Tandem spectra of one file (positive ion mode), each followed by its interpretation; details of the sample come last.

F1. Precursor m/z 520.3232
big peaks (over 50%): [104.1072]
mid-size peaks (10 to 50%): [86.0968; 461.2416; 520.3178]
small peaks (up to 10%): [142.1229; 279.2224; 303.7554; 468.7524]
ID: Low-mass fragments fit 104.1072 C5H14NO+, 86.0968 C5H12N+. No confident formula. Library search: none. RT 1393 s.

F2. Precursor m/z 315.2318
big peaks (over 50%): [315.2316 [C21H31O2+ (precursor)]]
small peaks (up to 10%): [69.0701 [C5H9+]; 81.9811; 83.0859 [C6H11+]; 104.1069; 109.0288 [C6H5O2+]; 121.1014 [C9H13+]; 147.0438 [C9H7O2+]; 189.0919 [C12H13O2+]; 269.0526]
ID: Tentative composition C21H31O2+. RT 1394 s.
Structure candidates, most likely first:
  CC(C)(C)CC1CC(Oc2ccc3cc(C(C)(C)C)oc3c2)C1 as [M+H]+ (0.13)
  Cc1ccc(OC(=O)C2CCC(C3CCC(C)CC3)CC2)cc1 as [M+H]+ (0.06)
  3-(4-dodecoxyphenyl)prop-2-enoic acid, CCCCCCCCCCCCOc1ccc(C=CC(=O)O)cc1 as [M+H-H2O]+ (0.05)
  other (0.76)

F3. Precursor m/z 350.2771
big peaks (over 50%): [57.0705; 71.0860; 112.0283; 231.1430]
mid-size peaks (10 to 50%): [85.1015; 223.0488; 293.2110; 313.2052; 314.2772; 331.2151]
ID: Low-mass fragments fit 85.1015 C6H13+, 71.0860 C5H11+, 57.0705 C4H9+. No confident formula. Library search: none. RT 1403 s.

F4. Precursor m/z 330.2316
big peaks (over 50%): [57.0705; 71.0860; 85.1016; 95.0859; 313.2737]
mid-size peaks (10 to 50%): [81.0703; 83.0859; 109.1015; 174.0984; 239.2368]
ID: Low-mass fragments fit 109.1015 C8H13+, 95.0859 C7H11+, 85.1016 C6H13+, 83.0859 C6H11+, 81.0703 C6H9+, 71.0860 C5H11+, 57.0705 C4H9+. No confident formula. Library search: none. RT 1406 s.

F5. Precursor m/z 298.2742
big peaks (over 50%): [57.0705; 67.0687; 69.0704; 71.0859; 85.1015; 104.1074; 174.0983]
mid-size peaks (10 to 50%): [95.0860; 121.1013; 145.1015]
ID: Low-mass fragments fit 104.1074 C5H14NO+, 95.0860 C7H11+, 85.1015 C6H13+, 71.0859 C5H11+, 69.0704 C5H9+, 57.0705 C4H9+. No confident formula. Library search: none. RT 1422 s.

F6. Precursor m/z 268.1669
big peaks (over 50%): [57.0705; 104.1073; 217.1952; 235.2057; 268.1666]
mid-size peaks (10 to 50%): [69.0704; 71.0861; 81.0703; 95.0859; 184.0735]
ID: Low-mass fragments fit 104.1073 C5H14NO+, 95.0859 C7H11+, 81.0703 C6H9+, 71.0861 C5H11+, 69.0704 C5H9+, 57.0705 C4H9+. No confident formula. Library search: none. RT 1423 s.

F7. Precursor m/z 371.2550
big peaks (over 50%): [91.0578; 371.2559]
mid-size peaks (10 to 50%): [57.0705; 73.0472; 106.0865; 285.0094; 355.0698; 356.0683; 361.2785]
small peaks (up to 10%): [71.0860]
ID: Ion formula C22H36NaO3+; adduct and structure open. This ion alone may not settle the call. RT 1433 s.

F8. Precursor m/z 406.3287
big peaks (over 50%): [360.3236 [C22H43NNaO+ (CH2O2 lost)]; 406.3294 [C23H45NNaO3+ (precursor)]]
mid-size peaks (10 to 50%): [361.3269]
small peaks (up to 10%): [184.0732; 283.2625; 369.2117]
ID: C23H45NNaO3+; most likely C23H45NO3 as [M+Na]+. No structure assigned. This ion alone may not settle the call. RT 1434 s.

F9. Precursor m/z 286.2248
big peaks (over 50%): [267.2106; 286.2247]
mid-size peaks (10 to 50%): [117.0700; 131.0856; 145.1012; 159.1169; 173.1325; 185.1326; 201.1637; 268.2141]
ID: Tentatively the lipid FA 20:5 (C20H30O2, [M+H-H2O]+). The selected precursor is its M+1 isotope peak. RT 1440 s.

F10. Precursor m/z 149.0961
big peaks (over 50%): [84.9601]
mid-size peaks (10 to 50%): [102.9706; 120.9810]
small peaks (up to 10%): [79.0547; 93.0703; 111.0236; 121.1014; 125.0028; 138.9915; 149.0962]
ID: Ion formula C10H13O+; adduct and structure open. May be an in-source fragment. Much of the strong signal is not assigned to this ion. RT 1442 s.

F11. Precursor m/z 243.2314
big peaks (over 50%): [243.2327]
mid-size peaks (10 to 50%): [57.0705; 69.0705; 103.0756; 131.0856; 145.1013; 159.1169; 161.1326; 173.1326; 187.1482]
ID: Ion formula C15H31O2+; adduct and structure open. RT 1450 s.

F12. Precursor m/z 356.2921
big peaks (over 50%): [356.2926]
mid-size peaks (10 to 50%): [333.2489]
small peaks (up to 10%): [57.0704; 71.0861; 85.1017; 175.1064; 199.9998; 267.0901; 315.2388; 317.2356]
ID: Ion formula C22H39NNaO+; adduct and structure open. This ion alone may not settle the call. RT 1452 s.

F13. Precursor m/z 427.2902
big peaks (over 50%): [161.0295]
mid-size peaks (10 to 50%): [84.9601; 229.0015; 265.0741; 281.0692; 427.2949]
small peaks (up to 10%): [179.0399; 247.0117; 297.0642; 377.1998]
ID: No confident formula. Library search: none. RT 1473 s.

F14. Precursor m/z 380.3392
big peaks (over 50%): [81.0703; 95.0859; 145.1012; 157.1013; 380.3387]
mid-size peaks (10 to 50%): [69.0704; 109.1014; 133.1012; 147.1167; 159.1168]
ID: Low-mass fragments fit 159.1168 C12H15+, 157.1013 C12H13+, 147.1167 C11H15+, 145.1012 C11H13+, 133.1012 C10H13+, 109.1014 C8H13+, 95.0859 C7H11+, 81.0703 C6H9+, 69.0704 C5H9+. No confident formula. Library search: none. RT 1483 s.

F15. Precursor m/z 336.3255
big peaks (over 50%): [67.0547 [C5H7+]; 69.0704 [C5H9+]; 81.0703 [C6H9+]; 83.0859 [C6H11+]; 93.0704 [C7H9+]; 95.0859 [C7H11+]; 109.1014 [C8H13+]; 121.1013 [C9H13+]; 319.2989]
mid-size peaks (10 to 50%): [97.1015 [C7H13+]]
ID: Tentative composition C22H42NO+. RT 1487 s.

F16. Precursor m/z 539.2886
big peaks (over 50%): [239.2370 [C16H31O+]; 313.2740 [C19H37O3+]; 539.2886 [C25H47O10S+ (precursor)]]
mid-size peaks (10 to 50%): [57.0706 [C4H9+]; 73.0289 [C3H5O2+]; 95.0859 [C7H11+]; 109.0288 [C6H5O2+]; 111.0442 [C6H7O2+]; 127.0391 [C6H7O3+]; 191.0008 [C6H7O5S+]]
ID: Tentative composition C25H47O10S+. RT 1489 s.

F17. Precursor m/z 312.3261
big peaks (over 50%): [312.3262 [C20H42NO+ (precursor)]]
small peaks (up to 10%): [57.0705 [C4H9+]; 60.0450 [C2H6NO+]; 71.0860 [C5H11+]; 81.0701 [C6H9+]; 83.0859 [C6H11+]; 85.1015 [C6H13+]; 95.0858 [C7H11+]; 97.1014 [C7H13+]; 109.1013 [C8H13+]]
ID: Tentative composition C20H42NO+. The call may need more than this one scan. RT 1492 s.

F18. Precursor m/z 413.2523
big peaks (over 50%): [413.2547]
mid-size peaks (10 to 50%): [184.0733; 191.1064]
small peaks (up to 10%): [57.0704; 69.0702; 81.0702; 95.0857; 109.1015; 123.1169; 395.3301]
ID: Ranked ion formulas (unconfirmed): C22H37O7+, score 0.67. If right, neutral C22H36O7, [M+H]+. Under C22H37O7+: main product ions: 191.1064 C12H15O2+, 123.1169 C9H15+, 109.1015 C8H13+, 95.0857 C7H11+, 81.0702 C6H9+, 69.0702 C5H9+, 57.0704 C4H9+. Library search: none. RT 1509 s.

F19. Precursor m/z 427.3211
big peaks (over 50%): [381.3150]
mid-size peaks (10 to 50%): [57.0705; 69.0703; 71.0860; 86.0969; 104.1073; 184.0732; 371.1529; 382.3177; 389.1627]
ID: Low-mass fragments fit 104.1073 C5H14NO+, 86.0969 C5H12N+, 71.0860 C5H11+, 69.0703 C5H9+, 57.0705 C4H9+. No confident formula. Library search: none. RT 1511 s.

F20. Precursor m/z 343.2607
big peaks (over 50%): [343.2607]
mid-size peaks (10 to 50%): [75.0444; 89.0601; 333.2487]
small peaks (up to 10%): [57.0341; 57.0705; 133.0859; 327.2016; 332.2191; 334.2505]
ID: Ion formula C21H36NaO2+; adduct and structure open. This ion alone may not settle the call. RT 1526 s.

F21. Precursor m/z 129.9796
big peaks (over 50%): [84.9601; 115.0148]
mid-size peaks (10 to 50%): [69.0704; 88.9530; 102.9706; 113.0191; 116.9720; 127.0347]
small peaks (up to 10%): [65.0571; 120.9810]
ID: No confident formula. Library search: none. RT 1532 s.

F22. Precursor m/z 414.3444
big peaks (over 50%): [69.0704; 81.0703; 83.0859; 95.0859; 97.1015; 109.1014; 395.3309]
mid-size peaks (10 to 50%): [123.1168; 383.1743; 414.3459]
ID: Low-mass fragments fit 123.1168 C9H15+, 109.1014 C8H13+, 97.1015 C7H13+, 95.0859 C7H11+, 83.0859 C6H11+, 81.0703 C6H9+, 69.0704 C5H9+. No confident formula. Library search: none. RT 1537 s.

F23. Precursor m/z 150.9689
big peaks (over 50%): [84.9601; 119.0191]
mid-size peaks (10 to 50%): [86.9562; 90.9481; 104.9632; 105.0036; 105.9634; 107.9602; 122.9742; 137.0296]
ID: Precursor loses CO to 122.9742, CH2O2 to 104.9632, C2H4O2 to 90.9481. No confident formula. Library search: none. RT 1538 s.

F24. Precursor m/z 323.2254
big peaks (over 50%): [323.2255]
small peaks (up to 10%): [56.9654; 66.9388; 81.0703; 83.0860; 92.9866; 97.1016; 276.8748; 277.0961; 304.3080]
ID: Low-mass fragments fit 97.1016 C7H13+, 83.0860 C6H11+, 81.0703 C6H9+. No confident formula. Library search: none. RT 1548 s.

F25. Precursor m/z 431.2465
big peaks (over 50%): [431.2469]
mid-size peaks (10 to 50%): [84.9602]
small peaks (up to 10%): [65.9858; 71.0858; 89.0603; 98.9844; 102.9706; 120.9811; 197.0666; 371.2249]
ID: Low-mass fragments fit 89.0603 C4H9O2+, 71.0858 C5H11+. No confident formula. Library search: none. RT 1565 s.

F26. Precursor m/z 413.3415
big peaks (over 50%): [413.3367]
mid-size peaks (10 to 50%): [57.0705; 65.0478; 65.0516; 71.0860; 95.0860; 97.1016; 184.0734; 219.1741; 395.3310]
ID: Precursor loses H2O to 395.3310. Low-mass fragments fit 97.1016 C7H13+, 95.0860 C7H11+, 71.0860 C5H11+, 57.0705 C4H9+. No confident formula. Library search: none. RT 1587 s.

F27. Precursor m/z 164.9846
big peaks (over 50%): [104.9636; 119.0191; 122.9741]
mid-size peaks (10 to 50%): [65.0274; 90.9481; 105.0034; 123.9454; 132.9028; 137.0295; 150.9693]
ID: Likely inorganic or metal-containing ion. RT 1602 s.

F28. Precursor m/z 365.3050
big peaks (over 50%): [365.3051 [C23H41O3+ (precursor)]]
mid-size peaks (10 to 50%): [333.2793 [C22H37O2+ (CH4O lost)]]
small peaks (up to 10%): [57.0704 [C4H9+]; 69.0704 [C5H9+]; 81.0701 [C6H9+]; 95.0858 [C7H11+]; 107.0857 [C8H11+]; 109.1015 [C8H13+]; 121.1011 [C9H13+]; 179.1435 [C12H19O+]]
ID: Tentatively CCCCCc1oc(CCCCCCCCCCC(=O)OC)c(C)c1C or a related isomer (C23H40O3, [M+H]+). RT 1603 s.
Structure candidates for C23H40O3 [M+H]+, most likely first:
  CCCCCc1oc(CCCCCCCCCCC(=O)OC)c(C)c1C (0.41)
  other (0.59)

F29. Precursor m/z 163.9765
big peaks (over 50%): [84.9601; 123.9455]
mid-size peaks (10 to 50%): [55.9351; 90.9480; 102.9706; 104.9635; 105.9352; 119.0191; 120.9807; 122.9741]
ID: Likely inorganic or metal-containing ion. RT 1622 s.

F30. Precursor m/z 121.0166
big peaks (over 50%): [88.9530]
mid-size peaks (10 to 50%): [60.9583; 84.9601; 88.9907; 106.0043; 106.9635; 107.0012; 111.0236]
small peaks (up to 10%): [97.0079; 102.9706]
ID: Precursor loses CH4O to 88.9907. No confident formula. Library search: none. RT 1626 s.

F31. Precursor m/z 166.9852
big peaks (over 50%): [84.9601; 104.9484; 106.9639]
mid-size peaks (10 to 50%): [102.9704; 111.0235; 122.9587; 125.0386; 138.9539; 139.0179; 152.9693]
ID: Likely inorganic or metal-containing ion. RT 1674 s.

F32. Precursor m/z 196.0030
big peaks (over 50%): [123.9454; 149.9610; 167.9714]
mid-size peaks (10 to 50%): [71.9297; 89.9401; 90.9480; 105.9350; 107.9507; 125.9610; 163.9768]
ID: Likely inorganic or metal-containing ion. RT 1696 s.

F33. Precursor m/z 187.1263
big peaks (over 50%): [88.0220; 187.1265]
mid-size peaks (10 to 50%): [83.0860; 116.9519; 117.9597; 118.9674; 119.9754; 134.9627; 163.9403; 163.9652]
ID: Tentative composition C9H19N2S+. RT 1832 s.

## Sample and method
Organism: Pavona decussata
Mass spectrometer: ThermoTM Q-ExactiveTM mass spectrometer
Study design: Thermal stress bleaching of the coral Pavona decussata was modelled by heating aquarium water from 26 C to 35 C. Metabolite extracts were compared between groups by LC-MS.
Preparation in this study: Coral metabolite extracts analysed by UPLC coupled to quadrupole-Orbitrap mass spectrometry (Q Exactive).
Material: coral
Data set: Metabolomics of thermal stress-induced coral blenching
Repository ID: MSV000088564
